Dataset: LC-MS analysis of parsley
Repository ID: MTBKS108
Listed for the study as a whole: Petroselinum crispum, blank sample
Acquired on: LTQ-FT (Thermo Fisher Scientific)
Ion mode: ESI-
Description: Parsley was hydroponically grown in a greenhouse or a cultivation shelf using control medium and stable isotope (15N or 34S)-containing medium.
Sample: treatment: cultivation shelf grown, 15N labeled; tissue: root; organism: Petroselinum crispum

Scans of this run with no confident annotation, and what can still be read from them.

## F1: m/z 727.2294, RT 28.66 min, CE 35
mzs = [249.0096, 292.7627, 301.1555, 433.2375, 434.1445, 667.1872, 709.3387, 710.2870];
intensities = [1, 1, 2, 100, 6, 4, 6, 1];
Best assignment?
Tentative formulas, best first: C23H44N4O20P- (score 0.77, explains 79%).

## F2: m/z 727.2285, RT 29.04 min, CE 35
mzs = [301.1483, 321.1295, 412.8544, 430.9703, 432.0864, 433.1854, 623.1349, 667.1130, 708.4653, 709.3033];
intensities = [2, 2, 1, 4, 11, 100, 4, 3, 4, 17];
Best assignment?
Tentative formulas, best first: C23H44N4O20P- (score 0.46, explains 68%).

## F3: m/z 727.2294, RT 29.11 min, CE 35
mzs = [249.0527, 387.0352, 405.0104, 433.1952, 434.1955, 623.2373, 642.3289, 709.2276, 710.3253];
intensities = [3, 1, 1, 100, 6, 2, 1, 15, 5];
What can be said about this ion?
Tentative formulas, best first: C23H44N4O20P- (score 0.59, explains 71%).

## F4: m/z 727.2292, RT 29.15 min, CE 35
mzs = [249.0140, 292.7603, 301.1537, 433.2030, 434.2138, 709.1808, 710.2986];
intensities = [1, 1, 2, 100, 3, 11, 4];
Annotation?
Tentative formulas, best first: C23H44N4O20P- (score 0.63, explains 69%).

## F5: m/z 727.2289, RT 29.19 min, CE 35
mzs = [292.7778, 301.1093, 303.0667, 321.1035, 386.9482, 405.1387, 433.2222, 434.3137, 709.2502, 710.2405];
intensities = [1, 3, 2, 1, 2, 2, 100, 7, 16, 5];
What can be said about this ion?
Tentative formulas, best first: C23H44N4O20P- (score 0.74, explains 70%).

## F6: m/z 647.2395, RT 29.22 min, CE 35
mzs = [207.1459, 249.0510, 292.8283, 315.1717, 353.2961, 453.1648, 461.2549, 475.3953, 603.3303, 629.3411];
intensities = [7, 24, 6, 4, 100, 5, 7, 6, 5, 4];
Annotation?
Tentative formulas, best first: C30H39N4O10S- (score 0.13, explains 59%).

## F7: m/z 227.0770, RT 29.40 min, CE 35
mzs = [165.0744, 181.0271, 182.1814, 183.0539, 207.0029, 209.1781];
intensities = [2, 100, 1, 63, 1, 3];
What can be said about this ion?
Ion formula probably C7H15O8-. This ion alone may not settle the call. Some main peaks are unassigned, so the spectrum may be mixed.

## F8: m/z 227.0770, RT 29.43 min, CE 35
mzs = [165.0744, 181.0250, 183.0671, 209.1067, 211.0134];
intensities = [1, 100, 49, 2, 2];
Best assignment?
Ion formula probably C7H15O8-. This ion alone may not settle the call. Some main peaks are unassigned, so the spectrum may be mixed.
